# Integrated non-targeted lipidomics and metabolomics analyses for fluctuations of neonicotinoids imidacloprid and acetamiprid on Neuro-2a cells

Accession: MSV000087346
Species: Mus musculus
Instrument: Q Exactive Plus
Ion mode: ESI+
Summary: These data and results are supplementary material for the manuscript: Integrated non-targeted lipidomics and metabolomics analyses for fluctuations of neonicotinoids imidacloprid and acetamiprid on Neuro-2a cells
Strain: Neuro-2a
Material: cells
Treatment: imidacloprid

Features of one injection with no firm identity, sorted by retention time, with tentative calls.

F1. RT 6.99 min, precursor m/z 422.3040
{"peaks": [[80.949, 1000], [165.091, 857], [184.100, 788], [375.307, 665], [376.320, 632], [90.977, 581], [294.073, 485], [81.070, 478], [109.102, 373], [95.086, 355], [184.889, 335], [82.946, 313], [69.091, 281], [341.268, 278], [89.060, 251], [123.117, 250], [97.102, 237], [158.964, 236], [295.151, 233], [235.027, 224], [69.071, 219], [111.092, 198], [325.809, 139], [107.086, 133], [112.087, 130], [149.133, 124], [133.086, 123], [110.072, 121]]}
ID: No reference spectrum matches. No formula scored well. Small ions: 149.133 C11H17+, 123.117 C9H15+, 112.087 C5H10N3+, 111.092 C6H11N2+, 110.072 C5H8N3+, 109.102 C8H13+, 107.086 C8H11+, 97.102 C7H13+, 95.086 C7H11+, 89.060 C4H9O2+, 81.070 C6H9+, 69.071 C5H9+. Possible markers: 89.060 (polyethylene glycol unit).

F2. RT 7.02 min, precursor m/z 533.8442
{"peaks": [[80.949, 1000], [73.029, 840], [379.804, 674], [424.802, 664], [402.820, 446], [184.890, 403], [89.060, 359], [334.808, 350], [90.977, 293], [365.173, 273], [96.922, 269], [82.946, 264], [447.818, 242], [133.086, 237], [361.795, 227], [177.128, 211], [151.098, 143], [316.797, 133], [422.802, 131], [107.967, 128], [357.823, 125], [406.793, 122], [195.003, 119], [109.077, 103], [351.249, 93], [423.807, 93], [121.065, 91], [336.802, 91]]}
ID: Reads as inorganic or metal-containing ion. Estimated probability 0.80.

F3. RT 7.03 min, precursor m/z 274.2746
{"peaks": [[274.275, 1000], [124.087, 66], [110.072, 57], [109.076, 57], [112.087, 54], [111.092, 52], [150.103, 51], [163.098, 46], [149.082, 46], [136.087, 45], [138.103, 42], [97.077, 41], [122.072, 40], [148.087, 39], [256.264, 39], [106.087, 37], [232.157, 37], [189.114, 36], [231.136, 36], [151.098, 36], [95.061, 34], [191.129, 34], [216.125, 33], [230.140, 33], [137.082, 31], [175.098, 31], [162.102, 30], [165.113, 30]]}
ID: Tentative composition C16H36NO2+.

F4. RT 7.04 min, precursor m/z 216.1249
{"peaks": [[216.125, 1000, "C11H14N5+ precursor"], [151.941, 818], [175.098, 809, "C9H11N4+ (loss of C2H3N)"], [158.071, 285, "C9H8N3+ (loss of C2H6N2)"], [174.957, 261], [173.082, 252, "C9H9N4+ (loss of C2H5N)"], [174.077, 250, "C8H8N5+ (loss of C3H6)"], [133.930, 244], [134.071, 243, "C7H8N3+ (loss of C4H6N2)"], [176.093, 240], [133.076, 220, "C8H9N2+ (loss of C3H5N3)"], [80.949, 216], [60.057, 213], [169.952, 203], [188.093, 203, "C9H10N5+ (loss of C2H4)"], [110.072, 198, "C5H8N3+ (loss of C6H6N2)"], [149.082, 194, "C7H9N4+ (loss of C4H5N)"], [177.101, 190], [189.113, 190, "C10H13N4+ (loss of HCN)"], [135.066, 179, "C6H7N4+ (loss of C5H7N)"], [148.087, 177, "C8H10N3+ (loss of C3H4N2)"], [128.107, 163], [170.118, 146], [174.102, 142], [176.106, 140, "C9H12N4+•"], [147.067, 132, "C7H7N4+ (loss of C4H7N)"], [192.019, 128], [85.052, 125]]}
ID: Tentative composition C11H14N5+. This spectrum alone may not be enough to confirm it. Estimated probability 0.80.

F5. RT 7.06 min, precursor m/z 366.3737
{"peaks": [[97.102, 1000, "C7H13+"], [83.086, 956, "C6H11+"], [95.086, 881, "C7H11+"], [135.117, 657, "C10H15+"], [81.071, 637, "C6H9+"], [109.102, 595, "C8H13+"], [111.117, 595, "C8H15+"], [69.071, 562, "C5H9+"], [121.102, 520, "C9H13+"], [197.060, 512], [57.071, 489, "C4H9+"], [149.133, 476, "C11H17+"], [71.086, 473, "C5H11+"], [326.343, 400, "C21H44NO+ (loss of C3H4)"], [114.092, 368, "C6H12NO+"], [85.102, 339, "C6H13+"], [123.117, 320, "C9H15+"], [111.081, 310, "C7H11O+"], [100.076, 298, "C5H10NO+"], [128.107, 269, "C7H14NO+"], [331.336, 265, "C24H43+ (loss of H2O + NH3)"], [125.133, 258, "C9H17+"], [285.068, 255], [125.097, 244, "C8H13O+"], [97.065, 239, "C6H9O+"], [107.086, 234, "C8H11+"], [163.148, 234, "C12H19+"], [366.373, 225, "C24H48NO+ precursor"]]}
ID: Likely the lipid FA 24:1 amide (C24H47NO, [M+H]+). Estimated probability 0.70.

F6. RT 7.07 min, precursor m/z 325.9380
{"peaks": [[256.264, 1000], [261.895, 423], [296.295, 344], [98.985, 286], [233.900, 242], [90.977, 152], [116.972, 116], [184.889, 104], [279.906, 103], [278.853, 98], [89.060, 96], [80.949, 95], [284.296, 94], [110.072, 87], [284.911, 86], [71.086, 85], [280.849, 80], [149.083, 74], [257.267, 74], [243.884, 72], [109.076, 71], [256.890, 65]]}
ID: Reads as inorganic or metal-containing ion. This scan alone may not settle the call. Estimated probability 0.78.

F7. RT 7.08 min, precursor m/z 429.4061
{"peaks": [[338.342, 1000, "C22H44NO+ (loss of C3H9NO2)"], [359.028, 527], [321.315, 495, "C22H41O+ (loss of C3H12N2O2)"], [91.058, 480], [303.305, 377, "C22H39+ (loss of C3H14N2O3)"], [97.102, 360, "C7H13+"], [95.086, 334, "C7H11+"], [90.977, 300], [167.056, 297], [109.102, 284, "C8H13+"], [371.163, 279], [114.074, 263], [135.117, 261, "C10H15+"], [81.071, 258, "C6H9+"], [111.117, 246, "C8H15+"], [83.086, 237, "C6H11+"], [80.949, 232], [158.964, 201], [339.344, 200], [123.117, 190, "C9H15+"], [189.016, 186], [121.102, 175, "C9H13+"], [149.133, 173, "C11H17+"], [301.142, 166], [360.029, 163], [114.092, 160, "C6H12NO+"], [69.071, 153, "C5H9+"], [317.136, 149]]}
ID: Tentative composition C25H53N2O3+. Estimated probability 0.78.

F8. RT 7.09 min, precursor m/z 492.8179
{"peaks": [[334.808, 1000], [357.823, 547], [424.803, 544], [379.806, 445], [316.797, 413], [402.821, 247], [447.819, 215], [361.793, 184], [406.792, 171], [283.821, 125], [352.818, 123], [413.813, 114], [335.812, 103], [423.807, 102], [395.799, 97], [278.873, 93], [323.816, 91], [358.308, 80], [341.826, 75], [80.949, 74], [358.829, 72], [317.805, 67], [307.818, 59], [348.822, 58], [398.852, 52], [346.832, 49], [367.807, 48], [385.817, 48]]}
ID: Reads as inorganic or metal-containing ion. Estimated probability 0.80.

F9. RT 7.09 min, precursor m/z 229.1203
{"peaks": [[229.120, 1000, "C11H13N6+ precursor"], [187.098, 572, "C10H11N4+ (loss of CH2N2)"], [188.093, 465], [148.087, 287, "C8H10N3+ (loss of C3H3N3)"], [202.109, 279, "C10H12N5+ (loss of HCN)"], [161.082, 252, "C8H9N4+ (loss of C3H4N2)"], [189.101, 204], [146.071, 195, "C8H8N3+ (loss of C3H5N3)"], [147.067, 185, "C7H7N4+ (loss of C4H6N2)"], [212.093, 178, "C11H10N5+ (loss of NH3)"], [149.082, 159, "C7H9N4+ (loss of C4H4N2)"], [122.072, 159, "C6H8N3+ (loss of C5H5N3)"], [160.087, 156, "C9H10N3+ (loss of C2H3N3)"], [189.114, 154, "C10H13N4+ (loss of CN2)"], [95.086, 149, "C7H11+ (loss of C4H2N6)"], [110.072, 149, "C5H8N3+ (loss of C6H5N3)"], [181.951, 144], [130.123, 143], [134.072, 139, "C7H8N3+ (loss of C4H5N3)"], [136.087, 130, "C7H10N3+ (loss of C4H3N3)"], [109.076, 120, "C6H9N2+ (loss of C5H4N4)"], [190.122, 119], [201.114, 117], [175.098, 113, "C9H11N4+ (loss of C2H2N2)"], [213.115, 112], [95.061, 110, "C5H7N2+ (loss of C6H6N4)"], [173.082, 98, "C9H9N4+ (loss of C2H4N2)"], [172.087, 98, "C10H10N3+ (loss of CH3N3)"]]}
ID: Tentative composition C11H13N6+. This spectrum alone may not be enough to confirm it. Estimated probability 0.74.

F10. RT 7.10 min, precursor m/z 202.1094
{"peaks": [[202.109, 1000, "C10H12N5+ precursor"], [161.082, 457, "C8H9N4+ (loss of C2H3N)"], [175.098, 248, "C9H11N4+ (loss of HCN)"], [162.090, 236, "C8H10N4+•"], [134.072, 173, "C7H8N3+ (loss of C3H4N2)"], [160.087, 165, "C9H10N3+ (loss of CH2N2)"], [135.067, 113, "C6H7N4+ (loss of C4H5N)"], [120.056, 106, "C6H6N3+ (loss of C4H6N2)"], [132.967, 105], [162.078, 103, "C7H8N5+ (loss of C3H4)"], [178.960, 100], [129.979, 84], [185.082, 80, "C10H9N4+ (loss of NH3)"], [136.087, 70, "C7H10N3+ (loss of C3H2N2)"], [111.969, 67], [162.103, 66, "C9H12N3+ (loss of CN2)"], [159.067, 65, "C8H7N4+ (loss of C2H5N)"], [161.095, 63, "C9H11N3+•"], [122.072, 62, "C6H8N3+ (loss of C4H4N2)"], [148.087, 62, "C8H10N3+ (loss of C2H2N2)"], [119.061, 60, "C7H7N2+ (loss of C3H5N3)"], [95.061, 58, "C5H7N2+ (loss of C5H5N3)"], [179.093, 58], [174.103, 55], [114.957, 55], [133.076, 53, "C8H9N2+ (loss of C2H3N3)"], [152.995, 53], [121.076, 49, "C7H9N2+ (loss of C3H3N3)"]]}
ID: Tentative composition C10H12N5+. This spectrum alone may not be enough to confirm it. Estimated probability 0.81.

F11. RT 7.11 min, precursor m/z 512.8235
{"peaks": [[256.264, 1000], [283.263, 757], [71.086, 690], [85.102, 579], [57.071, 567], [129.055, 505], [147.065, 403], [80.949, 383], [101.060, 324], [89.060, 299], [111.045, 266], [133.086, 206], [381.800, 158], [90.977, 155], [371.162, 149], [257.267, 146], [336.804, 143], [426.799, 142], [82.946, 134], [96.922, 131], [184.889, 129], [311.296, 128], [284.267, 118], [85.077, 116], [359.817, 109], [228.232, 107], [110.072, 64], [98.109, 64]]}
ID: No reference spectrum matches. No formula scored well. Small ions: 133.086 C6H13O3+, 111.045 C6H7O2+, 110.072 C5H8N3+, 101.060 C5H9O2+, 89.060 C4H9O2+, 85.102 C6H13+, 85.077 C4H9N2+, 71.086 C5H11+, 57.071 C4H9+. Possible markers: 133.086 (polyethylene glycol unit), 89.060 (polyethylene glycol unit).

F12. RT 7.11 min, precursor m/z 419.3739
{"peaks": [[374.303, 1000], [75.045, 817, "C3H7O2+"], [71.086, 485, "C5H11+"], [57.071, 385, "C4H9+"], [85.102, 380, "C6H13+"], [57.034, 375, "C3H5O+"], [89.060, 263], [131.070, 246, "C6H11O3+"], [80.949, 235], [292.039, 202], [90.977, 169], [149.081, 168, "C6H13O4+"], [253.988, 167], [149.023, 162], [133.086, 149], [325.811, 149], [87.045, 145, "C4H7O2+"], [59.050, 127, "C3H7O+"], [93.055, 126, "C3H9O3+"], [158.034, 126], [82.946, 120], [97.102, 99, "C7H13+"], [184.889, 94], [119.071, 87, "C5H11O3+"], [95.086, 79, "C7H11+"], [96.922, 78], [287.831, 76], [101.060, 76, "C5H9O2+"]]}
ID: The ion is C24H51O5+. Likely class: Glycerolipids. Estimated probability 0.93.

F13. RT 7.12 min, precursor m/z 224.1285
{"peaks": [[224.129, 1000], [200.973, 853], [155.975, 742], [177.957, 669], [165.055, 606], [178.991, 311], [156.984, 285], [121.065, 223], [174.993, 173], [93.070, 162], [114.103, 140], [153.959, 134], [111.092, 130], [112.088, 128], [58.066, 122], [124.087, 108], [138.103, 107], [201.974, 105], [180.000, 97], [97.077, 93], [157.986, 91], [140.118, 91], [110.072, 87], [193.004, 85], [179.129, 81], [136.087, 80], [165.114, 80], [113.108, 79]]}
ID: Tentative composition C12H18NO3+. Much of the strong signal is not assigned to this ion.

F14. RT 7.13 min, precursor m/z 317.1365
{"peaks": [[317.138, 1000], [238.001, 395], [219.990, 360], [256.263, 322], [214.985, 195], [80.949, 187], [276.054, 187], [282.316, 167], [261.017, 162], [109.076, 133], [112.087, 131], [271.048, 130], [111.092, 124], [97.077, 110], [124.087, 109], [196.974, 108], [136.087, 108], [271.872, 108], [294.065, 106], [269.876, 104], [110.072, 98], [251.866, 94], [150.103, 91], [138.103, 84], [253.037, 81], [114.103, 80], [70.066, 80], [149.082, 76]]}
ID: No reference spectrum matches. No formula scored well. Small ions: 150.103 C8H12N3+, 138.103 C7H12N3+, 136.087 C7H10N3+, 124.087 C6H10N3+, 114.103 C5H12N3+, 112.087 C5H10N3+, 111.092 C6H11N2+, 110.072 C5H8N3+, 109.076 C6H9N2+, 97.077 C5H9N2+, 70.066 C4H8N+. Possible markers: 110.072 (histidine immonium), 70.066 (proline immonium).

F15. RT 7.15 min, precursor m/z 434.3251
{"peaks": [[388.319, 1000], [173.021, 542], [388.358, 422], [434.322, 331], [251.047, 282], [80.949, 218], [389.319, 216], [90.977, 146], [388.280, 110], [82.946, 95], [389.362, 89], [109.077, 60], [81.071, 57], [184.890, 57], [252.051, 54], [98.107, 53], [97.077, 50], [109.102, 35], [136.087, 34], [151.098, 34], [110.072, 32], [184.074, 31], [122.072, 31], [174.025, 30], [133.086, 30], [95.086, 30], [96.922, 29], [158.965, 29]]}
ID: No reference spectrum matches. No formula scored well. Small ions: 109.077 C6H9N2+, 81.071 C6H9+.

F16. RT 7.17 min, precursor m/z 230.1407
{"peaks": [[230.140, 1000, "C12H16N5+ precursor"], [188.093, 331, "C9H10N5+ (loss of C3H6)"], [148.087, 271, "C8H10N3+ (loss of C4H6N2)"], [189.114, 241, "C10H13N4+ (loss of C2H3N)"], [187.098, 221, "C10H11N4+ (loss of C2H5N)"], [149.082, 199, "C7H9N4+ (loss of C5H7N)"], [161.082, 167, "C8H9N4+ (loss of C4H7N)"], [190.108, 156], [110.072, 140, "C5H8N3+ (loss of C7H8N2)"], [202.109, 140, "C10H12N5+ (loss of C2H4)"], [122.072, 138, "C6H8N3+ (loss of C6H8N2)"], [147.067, 123, "C7H7N4+ (loss of C5H9N)"], [163.098, 115, "C8H11N4+ (loss of C4H5N)"], [191.117, 109, "C9H13N5+•"], [146.072, 102, "C8H8N3+ (loss of C4H8N2)"], [130.123, 100], [95.061, 96, "C5H7N2+ (loss of C7H9N3)"], [134.071, 96, "C7H8N3+ (loss of C5H8N2)"], [112.087, 95, "C5H10N3+ (loss of C7H6N2)"], [175.098, 91, "C9H11N4+ (loss of C3H5N)"], [214.111, 91], [189.100, 90], [136.087, 87, "C7H10N3+ (loss of C5H6N2)"], [173.083, 87, "C9H9N4+ (loss of C3H7N)"], [109.077, 86, "C6H9N2+ (loss of C6H7N3)"], [151.098, 85, "C7H11N4+ (loss of C5H5N)"], [124.087, 74, "C6H10N3+ (loss of C6H6N2)"], [212.093, 72]]}
ID: Tentative composition C12H16N5+. This spectrum alone may not be enough to confirm it. Estimated probability 0.82.

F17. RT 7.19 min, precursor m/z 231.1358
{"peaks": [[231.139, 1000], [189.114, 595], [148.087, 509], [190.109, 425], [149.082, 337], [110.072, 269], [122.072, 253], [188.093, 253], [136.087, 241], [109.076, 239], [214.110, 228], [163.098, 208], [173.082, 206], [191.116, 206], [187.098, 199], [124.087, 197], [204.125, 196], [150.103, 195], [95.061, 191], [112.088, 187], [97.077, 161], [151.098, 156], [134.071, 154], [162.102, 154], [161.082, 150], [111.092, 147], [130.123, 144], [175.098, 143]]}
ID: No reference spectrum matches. Formula candidates: C11H15N6+ (96% of fragment height). Under C11H15N6+: main product ions: 214.110 C11H12N5+, 204.125 C10H14N5+, 190.109 C9H12N5+, 189.114 C10H13N4+, 188.093 C9H10N5+, 187.098 C10H11N4+, 175.098 C9H11N4+, 173.082 C9H9N4+, 163.098 C8H11N4+, 162.102 C9H12N3+, 161.082 C8H9N4+, 151.098 C7H11N4+, 150.103 C8H12N3+, 149.082 C7H9N4+, 148.087 C8H10N3+, 136.087 C7H10N3+, 134.071 C7H8N3+, 124.087 C6H10N3+, 122.072 C6H8N3+, 112.088 C5H10N3+, 111.092 C6H11N2+, 110.072 C5H8N3+, 109.076 C6H9N2+, 97.077 C5H9N2+, 95.061 C5H7N2+. Precursor loses NH3 to 214.110, HCN to 204.125.

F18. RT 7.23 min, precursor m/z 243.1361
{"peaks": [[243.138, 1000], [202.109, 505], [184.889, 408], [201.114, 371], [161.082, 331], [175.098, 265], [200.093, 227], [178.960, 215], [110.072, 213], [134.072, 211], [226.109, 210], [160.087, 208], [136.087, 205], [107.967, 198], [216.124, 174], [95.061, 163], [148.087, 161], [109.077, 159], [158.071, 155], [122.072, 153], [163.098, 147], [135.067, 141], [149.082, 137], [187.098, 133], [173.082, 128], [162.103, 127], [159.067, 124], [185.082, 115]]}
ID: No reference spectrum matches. No formula scored well. Small ions: 162.103 C9H12N3+, 158.071 C9H8N3+, 148.087 C8H10N3+, 136.087 C7H10N3+, 134.072 C7H8N3+, 122.072 C6H8N3+, 110.072 C5H8N3+, 109.077 C6H9N2+, 95.061 C5H7N2+. Possible markers: 110.072 (histidine immonium).

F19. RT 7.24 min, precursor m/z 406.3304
{"peaks": [[360.324, 1000, "C22H43NNaO+ (loss of CH2O2)"], [406.330, 222, "C23H45NNaO3+ precursor"], [361.328, 178], [98.107, 32]]}
ID: Tentative composition C23H45NNaO3+. This scan alone may not settle the call. Estimated probability 0.85.
Ranked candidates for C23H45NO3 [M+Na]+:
Serinolamide A, CCCCCCCCCCCCCC=CCCC(=O)N(C)C(CO)COC (21%)
11-(dodecanoylamino)undecanoic acid, CCCCCCCCCCCC(=O)NCCCCCCCCCCC(=O)O (3%)
other (76%)
